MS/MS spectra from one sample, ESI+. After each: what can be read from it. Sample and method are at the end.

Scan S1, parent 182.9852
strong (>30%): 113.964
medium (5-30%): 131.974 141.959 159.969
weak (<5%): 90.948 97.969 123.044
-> Reads as inorganic or metal-containing ion. Retention 16 s.

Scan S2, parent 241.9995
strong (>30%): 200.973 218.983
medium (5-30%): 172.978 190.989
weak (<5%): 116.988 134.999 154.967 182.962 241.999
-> Reads as inorganic or metal-containing ion. Retention 32 s.

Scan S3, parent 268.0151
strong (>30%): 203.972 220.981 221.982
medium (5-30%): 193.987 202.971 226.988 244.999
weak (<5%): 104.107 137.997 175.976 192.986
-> Reads as inorganic or metal-containing ion. Retention 33 s.

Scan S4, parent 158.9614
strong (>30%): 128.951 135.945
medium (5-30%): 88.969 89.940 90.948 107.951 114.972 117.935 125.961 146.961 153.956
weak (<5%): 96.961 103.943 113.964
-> Reads as inorganic or metal-containing ion. Retention 16 s.

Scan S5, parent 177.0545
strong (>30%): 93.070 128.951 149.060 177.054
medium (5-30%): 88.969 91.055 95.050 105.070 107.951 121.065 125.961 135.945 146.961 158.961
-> Tentative composition C10H9O3+. Retention 18 s.
Peak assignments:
91.055: C7H7+ (C3H2O3 lost)
93.070: C7H9+ (C3O3 lost)
95.050: C6H7O+ (C4H2O2 lost)
105.070: C8H9+ (C2O3 lost)
121.065: C8H9O+ (C2O2 lost)
149.060: C9H9O2+ (CO lost)
177.054: C10H9O3+ (precursor)

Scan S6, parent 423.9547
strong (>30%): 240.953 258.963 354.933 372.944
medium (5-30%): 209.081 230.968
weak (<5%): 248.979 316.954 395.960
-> Reads as inorganic or metal-containing ion. Retention 32 s.

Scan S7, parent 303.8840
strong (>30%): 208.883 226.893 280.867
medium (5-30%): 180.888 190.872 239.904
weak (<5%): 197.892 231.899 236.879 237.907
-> Reads as inorganic or metal-containing ion. Retention 19 s.

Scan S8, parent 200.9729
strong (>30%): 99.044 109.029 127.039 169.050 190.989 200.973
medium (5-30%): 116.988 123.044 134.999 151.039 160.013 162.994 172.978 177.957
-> Reads as inorganic or metal-containing ion. A better scan would help confirm this. Retention 30 s.

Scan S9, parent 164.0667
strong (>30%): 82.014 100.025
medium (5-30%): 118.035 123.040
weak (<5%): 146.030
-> Reads as magnesium adduct ion (MgC6H10N3O+). Retention 31 s.

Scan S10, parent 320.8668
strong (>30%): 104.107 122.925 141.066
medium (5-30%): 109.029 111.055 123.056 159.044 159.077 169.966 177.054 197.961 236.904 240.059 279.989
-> Small ions: 111.055 C5H7N2O+, 104.107 C5H14NO+. No formula scored well. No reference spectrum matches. Retention 35 s.

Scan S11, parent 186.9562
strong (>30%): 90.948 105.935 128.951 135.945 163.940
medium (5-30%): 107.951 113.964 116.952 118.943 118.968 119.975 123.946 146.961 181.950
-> Reads as inorganic or metal-containing ion. Retention 29 s.

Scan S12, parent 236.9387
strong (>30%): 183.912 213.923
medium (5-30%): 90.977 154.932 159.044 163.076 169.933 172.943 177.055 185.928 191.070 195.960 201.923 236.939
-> Reads as inorganic or metal-containing ion. Retention 19 s.

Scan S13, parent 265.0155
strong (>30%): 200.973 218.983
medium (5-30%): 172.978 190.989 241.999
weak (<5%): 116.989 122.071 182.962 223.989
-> Reads as metal adduct ion. Retention 32 s.

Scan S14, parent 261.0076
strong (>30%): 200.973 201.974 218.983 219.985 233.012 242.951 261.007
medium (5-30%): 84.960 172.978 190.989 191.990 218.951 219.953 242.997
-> Reads as inorganic or metal-containing ion. Retention 31 s.

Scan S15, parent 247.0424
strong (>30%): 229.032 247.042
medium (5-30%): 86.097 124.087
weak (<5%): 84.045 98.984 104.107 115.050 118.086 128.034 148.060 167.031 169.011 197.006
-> Losses from the precursor: H2O to 229.032. Small ions: 128.034 C5H6NO3+. No formula scored well. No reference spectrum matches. Retention 39 s.

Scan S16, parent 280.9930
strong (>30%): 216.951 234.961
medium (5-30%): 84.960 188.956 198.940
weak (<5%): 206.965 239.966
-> Reads as inorganic or metal-containing ion. Retention 33 s.

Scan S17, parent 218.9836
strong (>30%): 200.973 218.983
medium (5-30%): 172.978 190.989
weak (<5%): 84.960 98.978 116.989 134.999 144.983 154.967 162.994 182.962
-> Reads as inorganic or metal-containing ion. A better scan would help confirm this. Retention 32 s.

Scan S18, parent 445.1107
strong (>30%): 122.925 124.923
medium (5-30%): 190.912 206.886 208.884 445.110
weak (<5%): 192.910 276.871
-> Tentative composition C17H26KO11+. Another ion of the same compound would help confirm this. Some main peaks are unassigned, so the spectrum may be mixed. Retention 33 s.

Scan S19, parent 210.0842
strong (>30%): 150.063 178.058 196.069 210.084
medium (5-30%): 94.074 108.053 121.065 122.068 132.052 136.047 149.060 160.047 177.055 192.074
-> Ion formula C11H13O4+; adduct and structure open. The selected precursor is its M+1 isotope peak. Retention 18 s.

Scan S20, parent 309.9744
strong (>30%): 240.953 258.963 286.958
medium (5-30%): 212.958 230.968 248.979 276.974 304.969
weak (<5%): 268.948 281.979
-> Reads as inorganic or metal-containing ion. Retention 33 s.

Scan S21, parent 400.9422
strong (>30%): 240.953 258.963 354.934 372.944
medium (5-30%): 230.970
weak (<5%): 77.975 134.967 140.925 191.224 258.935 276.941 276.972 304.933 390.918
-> Reads as inorganic or metal-containing ion. Retention 33 s.

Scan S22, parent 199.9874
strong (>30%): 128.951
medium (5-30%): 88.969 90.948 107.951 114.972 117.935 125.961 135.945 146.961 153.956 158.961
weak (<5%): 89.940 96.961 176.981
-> Reads as inorganic or metal-containing ion. Retention 23 s.

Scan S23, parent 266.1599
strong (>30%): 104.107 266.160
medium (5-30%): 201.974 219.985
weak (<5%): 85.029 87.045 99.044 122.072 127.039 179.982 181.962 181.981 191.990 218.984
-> Ion C11H24NO6+, likely [M]+ of C11H24NO6; structure open. Likely class: Organooxygen compounds. A better scan would help confirm this. Retention 34 s.
Peak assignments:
87.045: C4H7O2+
104.107: C5H14NO+
266.160: C11H24NO6+ (precursor)
Ranked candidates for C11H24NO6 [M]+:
43% C[N+](C)(C)CCOC1OC(CO)C(O)C(O)C1O
57% something else

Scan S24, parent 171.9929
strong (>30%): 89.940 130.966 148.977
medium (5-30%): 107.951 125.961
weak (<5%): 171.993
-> Reads as inorganic or metal-containing ion. Retention 19 s.

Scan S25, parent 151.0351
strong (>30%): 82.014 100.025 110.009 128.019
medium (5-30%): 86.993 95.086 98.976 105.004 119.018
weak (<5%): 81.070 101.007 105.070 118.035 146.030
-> Reads as magnesium adduct ion (MgC5H7N2O2+). Retention 35 s.

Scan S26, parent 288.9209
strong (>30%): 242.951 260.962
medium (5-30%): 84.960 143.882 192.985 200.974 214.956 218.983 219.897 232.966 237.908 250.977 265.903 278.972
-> Reads as inorganic or metal-containing ion. Retention 30 s.

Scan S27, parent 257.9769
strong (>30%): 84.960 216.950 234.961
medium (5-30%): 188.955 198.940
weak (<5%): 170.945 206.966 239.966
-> Reads as inorganic or metal-containing ion. Retention 32 s.

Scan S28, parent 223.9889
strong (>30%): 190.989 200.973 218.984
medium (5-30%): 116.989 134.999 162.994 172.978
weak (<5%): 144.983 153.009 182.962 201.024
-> Reads as metal adduct ion. Retention 30 s.

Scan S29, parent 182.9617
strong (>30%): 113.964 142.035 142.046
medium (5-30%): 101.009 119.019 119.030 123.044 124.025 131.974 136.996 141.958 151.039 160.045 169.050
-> Reads as inorganic or metal-containing ion. A better scan would help confirm this. Retention 31 s.

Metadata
Organism: Stachytarpheta cayennensis
Mass spectrometer: Q Exactive
Sample metadata: material: plant; latitude and longitude as deposited: 21.62 N, 158.01 W; extract: methanol-water (4:1); method: C18 reverse phase, positive mode, Q Exactive
Dataset: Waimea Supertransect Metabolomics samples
